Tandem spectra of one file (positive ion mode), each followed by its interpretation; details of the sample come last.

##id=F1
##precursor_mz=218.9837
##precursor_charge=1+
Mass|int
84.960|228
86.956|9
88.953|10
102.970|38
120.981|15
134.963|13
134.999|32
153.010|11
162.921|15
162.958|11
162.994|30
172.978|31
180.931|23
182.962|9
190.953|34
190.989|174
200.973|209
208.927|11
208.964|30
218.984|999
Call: Likely inorganic or metal-containing ion. (p = 0.80). tR 0.5 min.

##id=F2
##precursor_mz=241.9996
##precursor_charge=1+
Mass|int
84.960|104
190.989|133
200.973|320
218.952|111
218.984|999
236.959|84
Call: Likely inorganic or metal-containing ion. (p = 0.80). tR 0.5 min.

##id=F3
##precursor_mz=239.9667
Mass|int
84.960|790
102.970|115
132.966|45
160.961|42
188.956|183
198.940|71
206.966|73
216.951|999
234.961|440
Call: Likely inorganic or metal-containing ion. (p = 0.80). tR 0.5 min.

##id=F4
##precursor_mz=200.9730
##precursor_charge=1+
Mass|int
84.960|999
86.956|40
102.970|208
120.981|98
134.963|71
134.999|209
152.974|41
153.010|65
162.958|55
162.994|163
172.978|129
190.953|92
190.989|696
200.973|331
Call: Reads as calcium adduct ion (CaC8H3NO3+). (p = 0.93). tR 0.6 min.

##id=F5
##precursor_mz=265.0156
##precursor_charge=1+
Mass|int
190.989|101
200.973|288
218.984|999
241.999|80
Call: Likely metal adduct ion. (p = 0.66). tR 0.6 min.

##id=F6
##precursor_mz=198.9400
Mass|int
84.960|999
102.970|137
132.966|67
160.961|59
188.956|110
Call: Likely inorganic or metal-containing ion. (p = 0.80). tR 0.6 min.

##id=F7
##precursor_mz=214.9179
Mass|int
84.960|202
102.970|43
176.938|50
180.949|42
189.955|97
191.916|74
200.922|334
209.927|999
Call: Likely inorganic or metal-containing ion. (p = 0.80). tR 0.6 min.

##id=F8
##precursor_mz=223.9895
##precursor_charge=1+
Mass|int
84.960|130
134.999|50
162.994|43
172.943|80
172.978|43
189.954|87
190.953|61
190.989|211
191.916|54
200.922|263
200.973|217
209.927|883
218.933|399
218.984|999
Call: Likely inorganic or metal-containing ion. (p = 0.80). tR 0.6 min.

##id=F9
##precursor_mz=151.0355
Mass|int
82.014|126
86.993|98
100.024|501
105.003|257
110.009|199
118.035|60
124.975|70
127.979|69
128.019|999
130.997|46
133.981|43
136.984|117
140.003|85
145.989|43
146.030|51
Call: Reads as magnesium adduct ion (MgC5H7N2O2+). (p = 0.79). tR 0.6 min.

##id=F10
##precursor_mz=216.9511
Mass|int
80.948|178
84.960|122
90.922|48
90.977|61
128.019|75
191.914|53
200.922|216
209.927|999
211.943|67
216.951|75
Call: Likely inorganic or metal-containing ion. (p = 0.80). tR 0.6 min.

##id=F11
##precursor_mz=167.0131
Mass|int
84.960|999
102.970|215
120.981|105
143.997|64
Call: Likely inorganic or metal-containing ion. (p = 0.80). tR 0.6 min.

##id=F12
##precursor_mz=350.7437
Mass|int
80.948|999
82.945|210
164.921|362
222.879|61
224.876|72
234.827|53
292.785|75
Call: Likely inorganic or metal-containing ion. (p = 0.80). tR 0.7 min.

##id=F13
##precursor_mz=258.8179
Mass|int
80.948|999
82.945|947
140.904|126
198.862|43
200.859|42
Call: Likely inorganic or metal-containing ion. (p = 0.80). tR 0.7 min.

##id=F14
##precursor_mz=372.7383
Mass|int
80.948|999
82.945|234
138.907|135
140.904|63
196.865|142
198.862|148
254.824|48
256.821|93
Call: Likely inorganic or metal-containing ion. (p = 0.80). tR 0.7 min.

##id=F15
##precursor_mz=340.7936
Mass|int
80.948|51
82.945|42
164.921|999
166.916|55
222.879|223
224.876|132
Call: Likely inorganic or metal-containing ion. (p = 0.80). tR 0.7 min.

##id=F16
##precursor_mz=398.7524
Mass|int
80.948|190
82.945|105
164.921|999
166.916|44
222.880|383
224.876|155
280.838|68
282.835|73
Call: Likely inorganic or metal-containing ion. (p = 0.80). tR 0.7 min.

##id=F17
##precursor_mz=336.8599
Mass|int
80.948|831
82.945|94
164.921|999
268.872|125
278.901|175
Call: Likely inorganic or metal-containing ion. (p = 0.80). tR 0.7 min.

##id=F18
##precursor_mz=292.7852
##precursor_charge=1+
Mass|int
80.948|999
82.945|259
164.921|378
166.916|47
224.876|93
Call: Likely inorganic or metal-containing ion. (p = 0.80). tR 0.7 min.

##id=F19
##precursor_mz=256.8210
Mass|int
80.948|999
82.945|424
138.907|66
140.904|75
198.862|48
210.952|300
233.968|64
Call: Likely inorganic or metal-containing ion. (p = 0.80). tR 0.8 min.

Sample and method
Source given for the study: environmental samples
MS platform: Q Exactive
Material: reef water dissolved organic matter
Setting: coral reef
Study: Moorea2021 Diel PearlJam Recharge
